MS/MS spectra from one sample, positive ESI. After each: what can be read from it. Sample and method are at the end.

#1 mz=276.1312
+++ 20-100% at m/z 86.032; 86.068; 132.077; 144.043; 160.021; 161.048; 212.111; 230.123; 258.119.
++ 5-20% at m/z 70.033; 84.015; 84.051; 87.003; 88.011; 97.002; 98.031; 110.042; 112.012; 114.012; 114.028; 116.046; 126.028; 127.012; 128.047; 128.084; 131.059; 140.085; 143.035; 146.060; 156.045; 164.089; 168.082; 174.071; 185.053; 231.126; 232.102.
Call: Precursor loses H2O to 258.119. No formula scored well. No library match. Observed at 27 s.

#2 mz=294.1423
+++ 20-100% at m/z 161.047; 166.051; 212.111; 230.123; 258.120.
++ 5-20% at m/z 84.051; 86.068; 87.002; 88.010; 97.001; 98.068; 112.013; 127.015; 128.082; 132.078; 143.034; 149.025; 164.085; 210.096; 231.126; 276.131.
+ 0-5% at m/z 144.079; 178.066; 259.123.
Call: Precursor loses H2O to 276.131, 2 H2O to 258.120. Fragments with one fitting formula: 128.082 C5H10N3O+. No formula scored well. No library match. Observed at 28 s.

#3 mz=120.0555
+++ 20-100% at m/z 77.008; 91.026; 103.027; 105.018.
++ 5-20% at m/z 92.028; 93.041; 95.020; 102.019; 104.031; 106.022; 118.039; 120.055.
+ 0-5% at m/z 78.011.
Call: No formula scored well. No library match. Observed at 32 s.

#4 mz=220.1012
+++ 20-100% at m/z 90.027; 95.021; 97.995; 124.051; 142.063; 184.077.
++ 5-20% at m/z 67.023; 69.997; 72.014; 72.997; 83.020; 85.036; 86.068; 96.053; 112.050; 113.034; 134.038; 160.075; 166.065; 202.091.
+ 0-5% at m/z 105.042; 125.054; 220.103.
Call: Precursor loses H2O to 202.091. Fragments with one fitting formula: 113.034 C4H5N2O2+. No formula scored well. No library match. Observed at 42 s.

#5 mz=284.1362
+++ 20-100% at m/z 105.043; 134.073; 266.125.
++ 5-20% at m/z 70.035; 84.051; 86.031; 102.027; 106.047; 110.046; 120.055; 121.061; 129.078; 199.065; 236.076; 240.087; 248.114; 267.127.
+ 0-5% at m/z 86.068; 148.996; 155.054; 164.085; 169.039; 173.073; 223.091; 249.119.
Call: Precursor loses H2O to 266.125, 2 H2O to 248.114. Fragments with one fitting formula: 120.055 C6H6N3+. No formula scored well. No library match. Observed at 57 s.

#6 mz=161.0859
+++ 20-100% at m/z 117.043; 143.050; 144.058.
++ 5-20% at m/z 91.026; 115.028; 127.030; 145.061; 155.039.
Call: Reads as calcium adduct ion (CaC6H17O2+). Observed at 73 s.

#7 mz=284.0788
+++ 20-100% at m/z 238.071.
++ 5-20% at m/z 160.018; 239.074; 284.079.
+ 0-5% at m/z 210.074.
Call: Tentative formulas, best first: C13H18NO2S2+ (score 0.08, explains 59%). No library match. Observed at 137 s.

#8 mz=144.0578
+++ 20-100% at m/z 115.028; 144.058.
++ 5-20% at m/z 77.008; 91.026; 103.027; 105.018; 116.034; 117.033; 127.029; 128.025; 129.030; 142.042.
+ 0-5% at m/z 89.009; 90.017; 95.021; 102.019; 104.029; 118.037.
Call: No formula scored well. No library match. Observed at 141 s.

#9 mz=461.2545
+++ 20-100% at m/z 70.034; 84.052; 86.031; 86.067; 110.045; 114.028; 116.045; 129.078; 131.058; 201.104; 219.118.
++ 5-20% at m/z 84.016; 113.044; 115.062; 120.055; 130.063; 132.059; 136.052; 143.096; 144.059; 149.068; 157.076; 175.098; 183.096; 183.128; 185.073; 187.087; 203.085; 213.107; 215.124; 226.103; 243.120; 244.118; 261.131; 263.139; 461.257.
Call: Fragments with one fitting formula: 157.076 C10H9N2+, 120.055 C6H6N3+. No formula scored well. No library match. Observed at 148 s.

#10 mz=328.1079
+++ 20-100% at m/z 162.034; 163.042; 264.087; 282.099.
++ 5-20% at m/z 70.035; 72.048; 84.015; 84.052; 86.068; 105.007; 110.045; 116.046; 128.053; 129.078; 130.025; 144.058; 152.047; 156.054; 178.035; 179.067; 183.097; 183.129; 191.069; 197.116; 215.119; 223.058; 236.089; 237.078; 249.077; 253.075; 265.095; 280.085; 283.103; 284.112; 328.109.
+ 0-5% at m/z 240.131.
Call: Ion formula probably C20H14N3O2+. Observed at 148 s.

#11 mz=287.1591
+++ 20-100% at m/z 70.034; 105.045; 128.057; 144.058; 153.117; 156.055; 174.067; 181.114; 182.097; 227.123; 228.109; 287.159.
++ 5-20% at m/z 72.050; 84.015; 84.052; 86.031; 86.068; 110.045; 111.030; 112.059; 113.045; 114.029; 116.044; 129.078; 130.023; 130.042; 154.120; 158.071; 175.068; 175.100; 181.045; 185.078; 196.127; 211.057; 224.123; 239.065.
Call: Fragments with one fitting formula: 158.071 C9H8N3+, 105.045 C6H5N2+. No formula scored well. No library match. Observed at 154 s.

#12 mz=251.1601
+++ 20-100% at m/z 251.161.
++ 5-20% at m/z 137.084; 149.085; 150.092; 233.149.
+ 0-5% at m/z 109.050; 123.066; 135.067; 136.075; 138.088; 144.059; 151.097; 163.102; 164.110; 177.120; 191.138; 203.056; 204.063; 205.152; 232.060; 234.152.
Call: Precursor loses H2O to 233.149. Fragments with one fitting formula: 109.050 C3H9O4+. No formula scored well. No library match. Observed at 161 s.

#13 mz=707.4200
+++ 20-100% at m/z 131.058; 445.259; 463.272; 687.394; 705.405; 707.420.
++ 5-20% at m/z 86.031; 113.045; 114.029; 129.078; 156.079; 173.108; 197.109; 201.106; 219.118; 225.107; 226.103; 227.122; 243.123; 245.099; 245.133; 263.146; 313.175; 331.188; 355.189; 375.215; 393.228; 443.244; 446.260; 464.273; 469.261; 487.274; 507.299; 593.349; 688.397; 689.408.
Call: Precursor loses H2O to 689.408. No formula scored well. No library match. Observed at 164 s.

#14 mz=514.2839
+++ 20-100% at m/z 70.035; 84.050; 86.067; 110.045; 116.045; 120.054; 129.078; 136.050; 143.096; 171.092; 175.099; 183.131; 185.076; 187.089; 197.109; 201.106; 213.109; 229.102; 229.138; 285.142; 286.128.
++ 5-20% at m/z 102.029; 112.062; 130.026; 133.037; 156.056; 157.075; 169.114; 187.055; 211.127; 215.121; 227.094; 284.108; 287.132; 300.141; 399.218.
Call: Fragments with one fitting formula: 171.092 C11H11N2+, 157.075 C10H9N2+. No formula scored well. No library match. Observed at 166 s.

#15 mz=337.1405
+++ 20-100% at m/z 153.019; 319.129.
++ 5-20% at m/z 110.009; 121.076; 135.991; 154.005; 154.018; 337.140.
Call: Precursor loses H2O to 319.129. Tentative formulas, best first: C16H21N2O6+ (score 0.89, explains 73%). If right, neutral C16H20N2O6, [M+H]+. Under C16H21N2O6+: assigned ions: 319.129 C16H19N2O5+, 153.019 C7H5O4+, 121.076 C7H9N2+, 110.009 CH4NO5+. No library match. Observed at 168 s.

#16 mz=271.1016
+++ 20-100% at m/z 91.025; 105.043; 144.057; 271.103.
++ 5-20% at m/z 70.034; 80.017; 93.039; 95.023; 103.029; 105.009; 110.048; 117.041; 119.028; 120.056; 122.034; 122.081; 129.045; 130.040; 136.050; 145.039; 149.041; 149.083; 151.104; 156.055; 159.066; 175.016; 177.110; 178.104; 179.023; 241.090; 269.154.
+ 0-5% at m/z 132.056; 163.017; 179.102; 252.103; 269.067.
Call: Precursor loses CH2O to 241.090. Fragments with one fitting formula: 156.055 C9H6N3+, 132.056 C7H6N3+, 129.045 C8H5N2+, 122.081 C4H12NO3+, 122.034 C5H4N3O+. No formula scored well. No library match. Observed at 178 s.

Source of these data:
Study organism: Several mushrooms species
MS platform: impact HD
Material: mushroom fruiting body tissue
Extract: methanol
Setting: wild collected, mushroom festival, rural
Title: Mount Pisgah Mushrooms 2019 Samples
Keywords: Mushrooms, Mount Pisgah
Accession: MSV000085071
